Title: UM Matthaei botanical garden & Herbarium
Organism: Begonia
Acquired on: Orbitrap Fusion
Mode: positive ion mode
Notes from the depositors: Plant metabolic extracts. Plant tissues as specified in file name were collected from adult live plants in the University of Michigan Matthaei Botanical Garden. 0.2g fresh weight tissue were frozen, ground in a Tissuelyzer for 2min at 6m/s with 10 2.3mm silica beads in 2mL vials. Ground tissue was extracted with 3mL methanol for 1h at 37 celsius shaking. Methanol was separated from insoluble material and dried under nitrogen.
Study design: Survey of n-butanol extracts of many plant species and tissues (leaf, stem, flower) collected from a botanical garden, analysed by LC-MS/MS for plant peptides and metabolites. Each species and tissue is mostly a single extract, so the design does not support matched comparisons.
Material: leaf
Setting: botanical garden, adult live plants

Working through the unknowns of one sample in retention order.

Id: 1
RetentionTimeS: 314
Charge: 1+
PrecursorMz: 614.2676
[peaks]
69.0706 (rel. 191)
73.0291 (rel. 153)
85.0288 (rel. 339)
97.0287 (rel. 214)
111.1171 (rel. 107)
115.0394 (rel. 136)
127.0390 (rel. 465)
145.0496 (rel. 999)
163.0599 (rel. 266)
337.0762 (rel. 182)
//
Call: Small ions: 127.0390 C6H7O3+, 115.0394 C5H7O3+, 111.1171 C8H15+, 97.0287 C5H5O2+, 85.0288 C4H5O2+, 73.0291 C3H5O2+, 69.0706 C5H9+.

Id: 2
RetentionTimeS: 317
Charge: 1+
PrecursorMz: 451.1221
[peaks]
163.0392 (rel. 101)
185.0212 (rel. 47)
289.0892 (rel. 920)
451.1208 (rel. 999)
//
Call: Candidate ion formulas, none certain: C19H24NaO11+ (79% of fragment height). The first would be C19H24O11 as [M+Na]+. Under C19H24NaO11+: fragment formulas: 289.0892 C10H18NaO8+, 185.0212 C9H6NaO3+, 163.0392 C9H7O3+.

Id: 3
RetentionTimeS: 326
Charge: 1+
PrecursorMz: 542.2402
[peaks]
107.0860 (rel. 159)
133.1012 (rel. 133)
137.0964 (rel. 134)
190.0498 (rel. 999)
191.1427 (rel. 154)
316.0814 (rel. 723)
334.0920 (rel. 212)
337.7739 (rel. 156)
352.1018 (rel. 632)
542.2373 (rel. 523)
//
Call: Candidate ion formulas, none certain: C29H36NO9+ (81% of fragment height). Small ions: 137.0964 C9H13O+, 133.1012 C10H13+, 107.0860 C8H11+.

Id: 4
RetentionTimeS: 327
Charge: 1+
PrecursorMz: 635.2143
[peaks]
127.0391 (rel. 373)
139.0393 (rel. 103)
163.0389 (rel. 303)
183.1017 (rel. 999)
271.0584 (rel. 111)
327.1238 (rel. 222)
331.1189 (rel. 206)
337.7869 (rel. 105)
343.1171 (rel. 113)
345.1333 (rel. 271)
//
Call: Small ions: 139.0393 C7H7O3+, 127.0391 C6H7O3+.

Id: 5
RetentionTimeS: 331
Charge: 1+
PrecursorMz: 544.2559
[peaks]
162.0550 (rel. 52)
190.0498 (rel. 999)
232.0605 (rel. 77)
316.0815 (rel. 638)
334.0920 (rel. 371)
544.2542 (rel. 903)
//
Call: Candidate ion formulas, none certain: C29H38NO9+ (86% of fragment height).

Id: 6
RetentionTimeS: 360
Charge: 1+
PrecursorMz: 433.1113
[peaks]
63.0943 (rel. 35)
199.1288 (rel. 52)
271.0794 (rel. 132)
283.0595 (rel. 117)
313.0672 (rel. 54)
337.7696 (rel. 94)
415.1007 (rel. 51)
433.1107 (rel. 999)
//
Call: Likely formula C19H22O10 ([M+Na]+, ion C19H22NaO10+).
Fragment ions: m/z 271.0794 C10H16NaO7+; m/z 283.0595 C16H11O5+; m/z 415.1007 C19H20NaO9+; m/z 433.1107 precursor

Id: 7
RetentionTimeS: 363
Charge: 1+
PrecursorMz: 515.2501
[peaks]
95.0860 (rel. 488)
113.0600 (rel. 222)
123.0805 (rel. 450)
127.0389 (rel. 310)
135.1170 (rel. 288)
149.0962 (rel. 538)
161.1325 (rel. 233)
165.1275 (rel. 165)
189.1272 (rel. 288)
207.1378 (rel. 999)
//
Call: Candidate ion formulas, none certain: C25H39O11+ (97% of fragment height). Under C25H39O11+: assigned ions: 207.1378 C13H19O2+, 189.1272 C13H17O+, 165.1275 C11H17O+, 161.1325 C12H17+, 149.0962 C10H13O+, 135.1170 C10H15+, 127.0389 C6H7O3+, 123.0805 C8H11O+, 113.0600 C6H9O2+, 95.0860 C7H11+.

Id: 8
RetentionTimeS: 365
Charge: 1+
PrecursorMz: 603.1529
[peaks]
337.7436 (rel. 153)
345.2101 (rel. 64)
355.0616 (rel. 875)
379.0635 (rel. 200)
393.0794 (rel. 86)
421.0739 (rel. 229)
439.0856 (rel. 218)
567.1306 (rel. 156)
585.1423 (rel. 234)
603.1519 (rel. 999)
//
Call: Candidate ion formulas, none certain: C20H31N2O19+ (84% of fragment height). Neutral losses: H2O to 585.1423, 2 H2O to 567.1306.

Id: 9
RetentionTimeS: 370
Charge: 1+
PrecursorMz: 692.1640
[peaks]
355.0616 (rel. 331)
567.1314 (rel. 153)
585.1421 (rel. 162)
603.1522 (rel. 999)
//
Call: Unassigned.

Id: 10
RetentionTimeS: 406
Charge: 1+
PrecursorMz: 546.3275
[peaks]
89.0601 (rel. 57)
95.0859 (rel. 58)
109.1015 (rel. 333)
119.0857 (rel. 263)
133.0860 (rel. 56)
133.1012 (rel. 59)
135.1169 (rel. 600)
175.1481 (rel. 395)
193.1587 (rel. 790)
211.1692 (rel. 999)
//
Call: Best ion formula, uncertain: C27H48NO10+. Another ion of the same compound would help confirm this.
Fragment ions: m/z 89.0601 C4H9O2+; m/z 95.0859 C7H11+; m/z 109.1015 C8H13+; m/z 119.0857 C9H11+; m/z 133.0860 C6H13O3+; m/z 133.1012 C10H13+; m/z 135.1169 C10H15+; m/z 175.1481 C13H19+; m/z 193.1587 C13H21O+; m/z 211.1692 C13H23O2+

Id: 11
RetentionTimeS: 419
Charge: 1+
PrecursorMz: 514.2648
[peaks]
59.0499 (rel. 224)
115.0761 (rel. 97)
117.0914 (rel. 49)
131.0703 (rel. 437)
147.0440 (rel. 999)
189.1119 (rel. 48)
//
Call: Best ion formula, uncertain: C25H40NO10+.
Fragment ions: m/z 59.0499 C3H7O+; m/z 115.0761 C6H11O2+; m/z 117.0914 C6H13O2+; m/z 131.0703 C6H11O3+; m/z 147.0440 C9H7O2+; m/z 189.1119 C9H17O4+
